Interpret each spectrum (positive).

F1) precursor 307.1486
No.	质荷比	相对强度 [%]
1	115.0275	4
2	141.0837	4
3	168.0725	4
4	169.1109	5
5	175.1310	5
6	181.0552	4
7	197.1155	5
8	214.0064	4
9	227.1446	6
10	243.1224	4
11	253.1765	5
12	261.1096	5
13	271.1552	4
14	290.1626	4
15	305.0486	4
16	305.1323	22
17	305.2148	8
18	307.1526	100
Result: Ion formula probably C15H24NaO5+. The call may need more than this one scan. RT 3.2 min.

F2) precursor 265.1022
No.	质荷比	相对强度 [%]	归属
1	145.0647	5	C10H9O+
2	156.0572	4
3	173.0568	42
4	174.0651	6
5	190.0590	12
6	191.0673	6
7	203.0683	9
8	205.0867	100	C12H13O3+ (C2H4O2 lost)
9	206.0875	12
10	207.1359	4
11	209.1204	13
12	217.0846	15	C13H13O3+ (CH4O2 lost)
13	223.0943	7
14	235.0970	8	C13H15O4+ (CH2O lost)
15	247.0993	6	C14H15O4+ (H2O lost)
16	247.1311	4
17	249.1473	4
18	265.1055	14	precursor
Result: Ion formula probably C14H17O5+. This scan alone may not settle the call. Estimated probability 0.84. RT 3.2 min.
Ranked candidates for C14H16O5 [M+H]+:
COC(=O)C=CC=Cc1cc(OC)c(O)c(OC)c1 0.10
not listed 0.90

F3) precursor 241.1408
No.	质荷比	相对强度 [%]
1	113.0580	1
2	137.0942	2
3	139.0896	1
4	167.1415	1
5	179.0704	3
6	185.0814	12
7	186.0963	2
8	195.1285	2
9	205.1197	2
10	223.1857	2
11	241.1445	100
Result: Losses from the precursor: C4H8 to 185.0814, C2H2O3 to 167.1415. RT 3.3 min.

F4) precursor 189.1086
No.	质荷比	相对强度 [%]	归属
1	97.1005	5	C7H13+ (C2H4O4 lost)
2	125.0961	11	C8H13O+ (CH2O2 + H2O lost)
3	126.0974	1
4	143.1058	2	C8H15O2+ (CH2O2 lost)
5	153.0900	2	C9H13O2+ (2 H2O lost)
6	171.1005	26	C9H15O3+ (H2O lost)
7	172.1043	3
8	189.1116	100	precursor
Result: Likely Azelaic acid, O=C(O)CCCCCCCC(=O)O (C9H16O4, [M+H]+). Likely class: Fatty Acyls. Estimated probability 0.70. RT 3.3 min.
Ranked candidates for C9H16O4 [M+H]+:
Azelaic acid, O=C(O)CCCCCCCC(=O)O 0.70
not listed 0.30

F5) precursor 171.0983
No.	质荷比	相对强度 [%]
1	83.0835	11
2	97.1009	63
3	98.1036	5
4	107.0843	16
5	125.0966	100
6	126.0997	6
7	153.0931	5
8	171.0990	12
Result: Losses from the precursor: CH2O2 + H2O to 107.0843. RT 3.3 min.

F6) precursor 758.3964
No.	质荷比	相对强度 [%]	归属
1	199.1087	16	C9H15N2O3+
2	217.1353	16	C13H17N2O+
3	218.1400	8
4	227.1006	28
5	229.1152	9	C5H17N4O6+
6	230.1182	8	C14H16NO2+
7	245.1252	18	C9H17N4O4+
8	268.1645	7
9	298.1634	6
10	344.1830	100
11	345.1801	14
12	392.1181	6
13	402.1680	6
14	409.2167	6
15	413.2177	9
16	439.1951	8
17	588.2988	16
18	589.3102	6	C31H45N2O9+
Result: Ion formula probably C37H56N7O10+. This scan alone may not settle the call. Estimated probability 0.65. RT 3.3 min.
Ranked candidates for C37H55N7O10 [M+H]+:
CC(NC(=O)C(N)C(C)C)C(=O)N1CCCC1C(=O)NC(Cc1ccccc1)C(=O)N1CCCC1C(=O)NC(CCC(=O)O)C(=O)NC(C(=O)O)C(C)C (in silico) 0.12
not listed 0.88

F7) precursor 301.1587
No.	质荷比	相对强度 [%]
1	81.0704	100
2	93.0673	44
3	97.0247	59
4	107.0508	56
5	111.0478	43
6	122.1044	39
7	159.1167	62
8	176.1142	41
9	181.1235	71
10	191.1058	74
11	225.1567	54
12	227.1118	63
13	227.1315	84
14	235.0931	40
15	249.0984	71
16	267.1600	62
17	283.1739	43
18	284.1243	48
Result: Small ions: 81.0704 C6H9+. RT 3.4 min.

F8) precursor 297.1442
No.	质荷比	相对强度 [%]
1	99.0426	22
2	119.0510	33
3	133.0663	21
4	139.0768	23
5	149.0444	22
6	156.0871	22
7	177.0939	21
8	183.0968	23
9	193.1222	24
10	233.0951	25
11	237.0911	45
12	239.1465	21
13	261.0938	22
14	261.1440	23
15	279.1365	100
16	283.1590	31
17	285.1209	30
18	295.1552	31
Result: Losses from the precursor: H2O to 279.1365. RT 3.5 min.

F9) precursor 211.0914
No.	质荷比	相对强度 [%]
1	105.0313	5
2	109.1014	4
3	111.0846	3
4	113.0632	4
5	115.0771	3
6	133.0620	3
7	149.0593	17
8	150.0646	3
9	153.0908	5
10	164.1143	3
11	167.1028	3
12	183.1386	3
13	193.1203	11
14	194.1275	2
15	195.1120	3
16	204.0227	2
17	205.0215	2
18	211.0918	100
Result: Losses from the precursor: CO2 to 167.1028. RT 3.5 min.

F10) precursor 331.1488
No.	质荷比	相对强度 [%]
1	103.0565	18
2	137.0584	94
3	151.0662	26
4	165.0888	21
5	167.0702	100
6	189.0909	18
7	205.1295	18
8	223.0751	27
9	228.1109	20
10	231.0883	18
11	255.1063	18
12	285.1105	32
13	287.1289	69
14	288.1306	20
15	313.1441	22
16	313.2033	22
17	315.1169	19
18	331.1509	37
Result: Losses from the precursor: C2H6O to 285.1105. RT 3.6 min.

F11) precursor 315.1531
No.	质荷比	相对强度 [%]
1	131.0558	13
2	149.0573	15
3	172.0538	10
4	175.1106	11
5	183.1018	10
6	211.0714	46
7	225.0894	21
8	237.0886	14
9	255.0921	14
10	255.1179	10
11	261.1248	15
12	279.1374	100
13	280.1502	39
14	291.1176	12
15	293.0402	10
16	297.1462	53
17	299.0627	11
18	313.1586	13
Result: Ranked ion formulas (unconfirmed): C14H23N2O6+ 0.64. Top candidate: [M+H]+ of C14H22N2O6. If C14H23N2O6+: fragments: 297.1462 C14H21N2O5+, 279.1374 C14H19N2O4+, 261.1248 C14H17N2O3+, 237.0886 C11H13N2O4+, 225.0894 C10H13N2O4+, 211.0714 C9H11N2O4+, 183.1018 C10H15O3+, 175.1106 C12H15O+, 149.0573 C4H9N2O4+. Losses from the precursor: H2O to 297.1462, 3 H2O to 261.1248. RT 3.6 min.

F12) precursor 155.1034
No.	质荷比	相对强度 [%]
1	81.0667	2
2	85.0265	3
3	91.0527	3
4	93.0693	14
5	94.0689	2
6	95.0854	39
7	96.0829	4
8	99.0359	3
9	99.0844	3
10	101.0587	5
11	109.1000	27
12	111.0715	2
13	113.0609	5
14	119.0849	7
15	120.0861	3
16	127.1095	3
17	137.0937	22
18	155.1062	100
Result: Losses from the precursor: H2O to 137.0937, CH2O2 to 109.1000. RT 3.7 min.

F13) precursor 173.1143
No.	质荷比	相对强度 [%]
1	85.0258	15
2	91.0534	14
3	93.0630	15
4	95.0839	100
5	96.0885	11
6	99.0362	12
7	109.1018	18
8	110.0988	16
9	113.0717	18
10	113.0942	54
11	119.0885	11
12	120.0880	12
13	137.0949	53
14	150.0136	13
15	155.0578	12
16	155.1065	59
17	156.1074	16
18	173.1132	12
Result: Composition C9H17O3+; not identified further. Another ion of the same compound would help confirm this. Much of the strong signal is not assigned to this ion. RT 3.7 min.

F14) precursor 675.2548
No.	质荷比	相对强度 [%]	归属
1	137.0577	6
2	151.0393	60	C8H7O3+
3	152.0395	13
4	163.0766	7	C10H11O2+
5	169.0486	19	C8H9O4+
6	170.0493	4
7	181.0505	54	C9H9O4+
8	182.0526	7
9	199.0612	8	C9H11O5+
10	205.0874	5	C12H13O3+
11	313.0912	100	C14H17O8+
12	314.0945	23
13	315.0966	7
14	327.1541	8
15	331.1558	6	C19H23O5+
16	343.1044	16	C15H19O9+
17	343.1549	6	C20H23O5+
18	345.1656	6	C27H21+
Result: [M+H]+ of C34H42O14; a weak lead is COc1cc(CC(CO)C(CO)Cc2ccc(OC3OC(COC(=O)c4ccc(O)c(OC)c4)C(O)C(O)C3O)c(OC)c2)ccc1O or something close to it. Likely class: Lignan glycosides. Estimated probability 0.56. RT 3.7 min.
Ranked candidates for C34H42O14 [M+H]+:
COc1cc(CC(CO)C(CO)Cc2ccc(OC3OC(COC(=O)c4ccc(O)c(OC)c4)C(O)C(O)C3O)c(OC)c2)ccc1O 0.56
not listed 0.44

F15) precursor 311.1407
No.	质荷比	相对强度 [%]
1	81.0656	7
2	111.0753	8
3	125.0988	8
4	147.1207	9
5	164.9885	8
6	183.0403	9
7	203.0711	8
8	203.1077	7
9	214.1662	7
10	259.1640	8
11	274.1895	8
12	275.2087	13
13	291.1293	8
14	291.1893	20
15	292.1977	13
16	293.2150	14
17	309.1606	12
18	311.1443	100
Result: Unknown. RT 3.7 min.

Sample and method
Organism or sample type: Mus musculus
MS platform: maXis
Study design: Mice with atopic dermatitis model samples grouped G1 to G4 were analysed by LC-MS, alongside cultures of Staphylococcus aureus SA113 extracted with different solvents. Blanks and a standard mix were run for quality control.
Preparation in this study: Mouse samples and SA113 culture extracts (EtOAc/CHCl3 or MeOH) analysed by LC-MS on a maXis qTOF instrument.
Run details: group: G1
Study: Staphylococcus aureus SA113 - Mice atopic dermatitis experiments
Accession: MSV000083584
